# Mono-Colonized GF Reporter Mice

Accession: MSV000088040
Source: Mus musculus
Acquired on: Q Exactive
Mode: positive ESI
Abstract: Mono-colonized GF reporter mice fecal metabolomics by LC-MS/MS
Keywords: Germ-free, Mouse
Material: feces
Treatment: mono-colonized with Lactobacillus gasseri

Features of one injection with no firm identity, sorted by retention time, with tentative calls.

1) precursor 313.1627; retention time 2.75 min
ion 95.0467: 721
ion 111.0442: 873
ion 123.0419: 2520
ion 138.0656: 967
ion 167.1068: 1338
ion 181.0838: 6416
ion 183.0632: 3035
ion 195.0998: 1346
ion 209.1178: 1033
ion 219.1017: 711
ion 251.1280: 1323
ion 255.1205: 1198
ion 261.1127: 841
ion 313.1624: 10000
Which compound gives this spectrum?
Ion formula probably C14H26NaO6+.
Annotated peaks: m/z 95.0467 C4H8NaO+; m/z 111.0442 C6H7O2+; m/z 123.0419 C5H8NaO2+; m/z 167.1068 C10H15O2+; m/z 181.0838 C8H14NaO3+; m/z 183.0632 C7H12NaO4+; m/z 195.0998 C9H16NaO3+; m/z 209.1178 C12H17O3+; m/z 255.1205 C11H20NaO5+ (C3H6O lost); m/z 313.1624 C14H26NaO6+ precursor

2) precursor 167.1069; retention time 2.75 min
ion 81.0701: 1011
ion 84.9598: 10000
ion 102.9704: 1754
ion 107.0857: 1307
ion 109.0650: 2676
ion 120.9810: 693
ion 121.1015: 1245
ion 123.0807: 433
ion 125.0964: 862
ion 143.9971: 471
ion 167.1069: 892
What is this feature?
C10H15O2+; most likely C10H14O2 as [M+H]+. No structure assigned. Some main peaks are unassigned, so the spectrum may be mixed.

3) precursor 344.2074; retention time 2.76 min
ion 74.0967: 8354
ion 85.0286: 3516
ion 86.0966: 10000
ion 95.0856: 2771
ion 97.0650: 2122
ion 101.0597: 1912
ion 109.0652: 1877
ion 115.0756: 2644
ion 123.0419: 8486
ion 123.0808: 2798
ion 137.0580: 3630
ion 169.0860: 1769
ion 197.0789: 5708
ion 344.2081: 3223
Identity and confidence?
Ion formula probably C17H30NO6+. A better scan would help confirm this.
Annotated peaks: m/z 74.0967 C4H12N+; m/z 85.0286 C4H5O2+; m/z 86.0966 C5H12N+; m/z 95.0856 C7H11+; m/z 97.0650 C6H9O+; m/z 101.0597 C5H9O2+; m/z 109.0652 C7H9O+; m/z 115.0756 C6H11O2+; m/z 169.0860 C9H13O3+; m/z 344.2081 C17H30NO6+ precursor

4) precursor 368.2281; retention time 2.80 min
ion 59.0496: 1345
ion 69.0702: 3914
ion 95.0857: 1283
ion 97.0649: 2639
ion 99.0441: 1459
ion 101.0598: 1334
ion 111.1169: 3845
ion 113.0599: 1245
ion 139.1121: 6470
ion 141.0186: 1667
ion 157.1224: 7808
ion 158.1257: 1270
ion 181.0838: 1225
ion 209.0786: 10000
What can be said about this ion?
C16H34NO8+; most likely C16H30O8 as [M+NH4]+. No structure assigned. A better scan would help confirm this.
Annotated peaks: m/z 59.0496 C3H7O+; m/z 69.0702 C5H9+; m/z 95.0857 C7H11+; m/z 97.0649 C6H9O+; m/z 99.0441 C5H7O2+; m/z 101.0598 C5H9O2+; m/z 111.1169 C8H15+; m/z 113.0599 C6H9O2+; m/z 139.1121 C9H15O+; m/z 141.0186 C6H5O4+; m/z 157.1224 C9H17O2+

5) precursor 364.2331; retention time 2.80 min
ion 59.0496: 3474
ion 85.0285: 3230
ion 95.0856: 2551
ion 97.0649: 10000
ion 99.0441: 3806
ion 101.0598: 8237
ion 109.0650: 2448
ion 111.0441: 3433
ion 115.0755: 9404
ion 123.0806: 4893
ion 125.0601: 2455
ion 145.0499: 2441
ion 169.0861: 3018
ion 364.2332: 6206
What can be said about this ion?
C17H34NO7+; most likely C17H30O7 as [M+NH4]+. No structure assigned.
Annotated peaks: m/z 59.0496 C3H7O+; m/z 85.0285 C4H5O2+; m/z 95.0856 C7H11+; m/z 97.0649 C6H9O+; m/z 99.0441 C5H7O2+; m/z 101.0598 C5H9O2+; m/z 109.0650 C7H9O+; m/z 111.0441 C6H7O2+; m/z 115.0755 C6H11O2+; m/z 125.0601 C7H9O2+; m/z 145.0499 C6H9O4+; m/z 169.0861 C9H13O3+; m/z 364.2332 C17H34NO7+ precursor

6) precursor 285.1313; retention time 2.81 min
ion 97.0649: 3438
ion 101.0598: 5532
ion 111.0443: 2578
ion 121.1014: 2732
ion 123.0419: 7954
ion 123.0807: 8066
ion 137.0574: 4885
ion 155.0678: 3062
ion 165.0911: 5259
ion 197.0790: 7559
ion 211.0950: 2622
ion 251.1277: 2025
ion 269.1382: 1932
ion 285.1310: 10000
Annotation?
Ion formula probably C12H22NaO6+. A better scan would help confirm this.
Annotated peaks: m/z 97.0649 C6H9O+; m/z 101.0598 C5H9O2+; m/z 111.0443 C6H7O2+; m/z 121.1014 C9H13+; m/z 123.0419 C5H8NaO2+; m/z 137.0574 C6H10NaO2+; m/z 155.0678 C6H12NaO3+; m/z 165.0911 C10H13O2+; m/z 197.0790 C8H14NaO4+ (C4H8O2 lost); m/z 211.0950 C9H16NaO4+ (C3H6O2 lost); m/z 285.1310 C12H22NaO6+ precursor

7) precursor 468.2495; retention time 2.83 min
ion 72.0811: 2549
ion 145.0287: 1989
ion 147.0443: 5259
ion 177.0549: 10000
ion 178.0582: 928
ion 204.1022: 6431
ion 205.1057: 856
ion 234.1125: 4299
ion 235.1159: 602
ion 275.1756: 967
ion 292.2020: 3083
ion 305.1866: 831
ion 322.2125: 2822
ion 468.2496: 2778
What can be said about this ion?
Tentatively COc1cc(C=CC(=O)NCCCCN(CCCN)C(=O)C=Cc2ccc(O)cc2)ccc1O or a related isomer (C26H33N3O5, [M+H]+).
Chance of each structure for C26H33N3O5 [M+H]+: COc1cc(C=CC(=O)NCCCCN(CCCN)C(=O)C=Cc2ccc(O)cc2)ccc1O (0.12); COc1cc(C=CC(=O)NCCCCNCCCNC(=O)C=Cc2ccc(O)cc2)ccc1O (0.11); COc1cc(C=CC(=O)N(CCCCN)CCCNC(=O)C=Cc2ccc(O)cc2)ccc1O (0.10); COc1cc(C=CC(=O)NCCCNCCCCNC(=O)C=Cc2ccc(O)cc2)ccc1O (0.05); not listed (0.62)
Annotated peaks: m/z 72.0811 C4H10N+; m/z 145.0287 C9H5O2+; m/z 147.0443 C9H7O2+; m/z 177.0549 C10H9O3+; m/z 204.1022 C12H14NO2+; m/z 234.1125 C13H16NO3+; m/z 275.1756 C16H23N2O2+; m/z 292.2020 C16H26N3O2+; m/z 305.1866 C17H25N2O3+; m/z 322.2125 C17H28N3O3+; m/z 468.2496 C26H34N3O5+ precursor

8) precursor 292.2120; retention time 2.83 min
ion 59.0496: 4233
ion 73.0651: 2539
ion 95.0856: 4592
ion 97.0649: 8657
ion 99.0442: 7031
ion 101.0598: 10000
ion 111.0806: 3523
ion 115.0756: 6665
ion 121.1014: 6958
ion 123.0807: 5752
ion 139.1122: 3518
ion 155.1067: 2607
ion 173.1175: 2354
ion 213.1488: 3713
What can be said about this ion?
C14H30NO5+; most likely C14H26O5 as [M+NH4]+. No structure assigned.
Annotated peaks: m/z 59.0496 C3H7O+; m/z 73.0651 C4H9O+; m/z 95.0856 C7H11+; m/z 97.0649 C6H9O+; m/z 99.0442 C5H7O2+; m/z 101.0598 C5H9O2+; m/z 111.0806 C7H11O+; m/z 115.0756 C6H11O2+; m/z 121.1014 C9H13+; m/z 139.1122 C9H15O+; m/z 155.1067 C9H15O2+; m/z 173.1175 C9H17O3+; m/z 213.1488 C12H21O3+ (C2H9NO2 lost)
